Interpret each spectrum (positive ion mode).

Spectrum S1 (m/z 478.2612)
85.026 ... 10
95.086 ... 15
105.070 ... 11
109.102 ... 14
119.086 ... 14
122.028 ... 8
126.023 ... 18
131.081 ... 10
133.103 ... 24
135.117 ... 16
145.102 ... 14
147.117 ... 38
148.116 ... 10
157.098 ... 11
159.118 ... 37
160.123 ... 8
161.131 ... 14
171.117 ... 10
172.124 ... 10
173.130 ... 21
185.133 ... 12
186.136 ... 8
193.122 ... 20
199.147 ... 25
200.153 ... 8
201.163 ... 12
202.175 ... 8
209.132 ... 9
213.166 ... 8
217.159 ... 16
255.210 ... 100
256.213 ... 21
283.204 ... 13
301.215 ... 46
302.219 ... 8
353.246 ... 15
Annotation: Ion formula C26H40NO5S+; adduct and structure open. This scan alone may not settle the call. Elutes at 147 s.
Peak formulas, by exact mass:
- m/z 95.086 C7H11+
- m/z 105.070 C8H9+
- m/z 119.086 C9H11+
- m/z 126.023 C2H8NO3S+
- m/z 135.117 C10H15+
- m/z 145.102 C11H13+
- m/z 147.117 C11H15+
- m/z 148.116 C7H18NS+
- m/z 171.117 C13H15+
- m/z 185.133 C14H17+
- m/z 193.122 C12H17O2+
- m/z 199.147 C15H19+
- m/z 201.163 C15H21+
- m/z 209.132 C16H17+
- m/z 213.166 C13H25S+
- m/z 217.159 C15H21O+
- m/z 255.210 C19H27+
- m/z 301.215 C20H29O2+
- m/z 353.246 C24H33O2+

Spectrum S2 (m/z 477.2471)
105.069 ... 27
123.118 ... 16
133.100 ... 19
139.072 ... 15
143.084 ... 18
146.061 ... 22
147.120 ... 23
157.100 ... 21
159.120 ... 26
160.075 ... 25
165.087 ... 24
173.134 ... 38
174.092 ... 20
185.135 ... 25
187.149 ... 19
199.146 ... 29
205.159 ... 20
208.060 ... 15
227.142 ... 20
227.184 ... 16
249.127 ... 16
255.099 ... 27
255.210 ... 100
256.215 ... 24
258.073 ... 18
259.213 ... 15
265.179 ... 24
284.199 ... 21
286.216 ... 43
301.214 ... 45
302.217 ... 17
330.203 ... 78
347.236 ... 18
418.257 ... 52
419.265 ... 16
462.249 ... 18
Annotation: Ion formula C26H37O8+; adduct and structure open. This scan alone may not settle the call. Elutes at 149 s.

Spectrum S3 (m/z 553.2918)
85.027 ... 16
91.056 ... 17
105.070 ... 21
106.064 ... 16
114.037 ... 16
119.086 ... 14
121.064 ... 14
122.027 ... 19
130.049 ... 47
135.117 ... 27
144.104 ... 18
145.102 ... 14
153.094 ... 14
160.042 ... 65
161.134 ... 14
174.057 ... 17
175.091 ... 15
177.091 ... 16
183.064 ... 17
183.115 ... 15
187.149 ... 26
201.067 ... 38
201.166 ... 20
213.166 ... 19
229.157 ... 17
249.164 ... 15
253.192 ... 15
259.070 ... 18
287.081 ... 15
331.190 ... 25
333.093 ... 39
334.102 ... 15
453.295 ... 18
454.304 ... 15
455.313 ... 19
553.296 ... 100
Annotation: Small ions: 135.117 C10H15+, 130.049 C5H8NO3+, 121.064 C8H9O+, 119.086 C9H11+, 105.070 C8H9+. No formula scored well. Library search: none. Elutes at 150 s.

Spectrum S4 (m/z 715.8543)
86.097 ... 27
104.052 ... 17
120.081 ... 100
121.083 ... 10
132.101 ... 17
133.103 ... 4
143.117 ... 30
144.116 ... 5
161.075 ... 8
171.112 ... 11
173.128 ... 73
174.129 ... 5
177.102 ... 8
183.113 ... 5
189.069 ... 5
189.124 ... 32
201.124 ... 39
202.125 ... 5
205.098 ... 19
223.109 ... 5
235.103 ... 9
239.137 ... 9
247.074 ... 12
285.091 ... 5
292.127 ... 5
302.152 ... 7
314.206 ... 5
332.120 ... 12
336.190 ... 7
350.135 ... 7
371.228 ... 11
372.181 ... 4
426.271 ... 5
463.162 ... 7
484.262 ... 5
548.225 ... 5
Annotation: Small ions: 120.081 C8H10N+, 86.097 C5H12N+. No formula scored well. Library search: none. Elutes at 151 s.

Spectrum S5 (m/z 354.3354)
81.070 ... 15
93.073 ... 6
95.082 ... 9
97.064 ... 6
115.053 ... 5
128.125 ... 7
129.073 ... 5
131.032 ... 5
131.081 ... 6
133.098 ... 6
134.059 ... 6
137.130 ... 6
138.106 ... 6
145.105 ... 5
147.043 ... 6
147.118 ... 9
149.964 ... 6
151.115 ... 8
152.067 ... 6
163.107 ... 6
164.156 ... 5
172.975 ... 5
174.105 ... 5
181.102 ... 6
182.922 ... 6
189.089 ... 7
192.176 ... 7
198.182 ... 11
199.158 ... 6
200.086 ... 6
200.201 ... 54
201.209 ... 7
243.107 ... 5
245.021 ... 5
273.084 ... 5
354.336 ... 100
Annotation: Ion formula probably C22H44NO2+. Elutes at 152 s.

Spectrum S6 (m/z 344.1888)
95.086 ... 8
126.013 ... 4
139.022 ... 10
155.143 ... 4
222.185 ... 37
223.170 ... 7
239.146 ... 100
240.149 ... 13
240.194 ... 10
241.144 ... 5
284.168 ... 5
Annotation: Ion formula probably C17H30NO4S+. Elutes at 153 s.
Peak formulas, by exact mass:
- m/z 95.086 C7H11+
- m/z 139.022 C7H7OS+
- m/z 155.143 C10H19O+
- m/z 222.185 C14H24NO+
- m/z 239.146 C14H23OS+
- m/z 241.144 C13H21O4+
- m/z 284.168 C15H26NO2S+ (loss of C2H4O2)

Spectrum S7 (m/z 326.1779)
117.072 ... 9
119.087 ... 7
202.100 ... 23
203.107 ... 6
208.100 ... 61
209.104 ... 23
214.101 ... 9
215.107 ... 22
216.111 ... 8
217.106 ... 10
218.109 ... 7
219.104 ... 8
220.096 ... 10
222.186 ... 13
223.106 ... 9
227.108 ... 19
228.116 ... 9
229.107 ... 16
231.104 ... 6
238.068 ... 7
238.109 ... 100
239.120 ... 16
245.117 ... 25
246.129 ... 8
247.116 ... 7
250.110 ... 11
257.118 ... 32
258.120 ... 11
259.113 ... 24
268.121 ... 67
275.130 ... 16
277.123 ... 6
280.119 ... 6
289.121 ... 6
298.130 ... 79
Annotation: Reads as calcium adduct ion (CaC11H32N3O3S+). Elutes at 153 s.

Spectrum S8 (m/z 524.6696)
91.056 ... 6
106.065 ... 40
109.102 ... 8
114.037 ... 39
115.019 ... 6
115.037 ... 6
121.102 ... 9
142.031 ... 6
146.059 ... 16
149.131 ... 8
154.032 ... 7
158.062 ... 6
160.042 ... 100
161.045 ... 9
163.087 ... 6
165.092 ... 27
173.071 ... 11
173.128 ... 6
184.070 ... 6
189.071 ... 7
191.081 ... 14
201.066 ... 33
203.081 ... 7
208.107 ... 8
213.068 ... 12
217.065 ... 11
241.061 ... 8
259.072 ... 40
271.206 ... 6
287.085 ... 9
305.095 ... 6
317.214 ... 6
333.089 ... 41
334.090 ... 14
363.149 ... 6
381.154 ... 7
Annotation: Small ions: 121.102 C9H13+, 106.065 C7H8N+. No formula scored well. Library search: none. Elutes at 155 s.

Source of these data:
Source: Mus musculus
Mass spectrometer: impact
Material: feces
Genotype: ApoE knockout
Project: ApoE-Knockout Mice Hypoxia Antibiotics
Tags: Fecal, Mouse, Hypoxia
Repository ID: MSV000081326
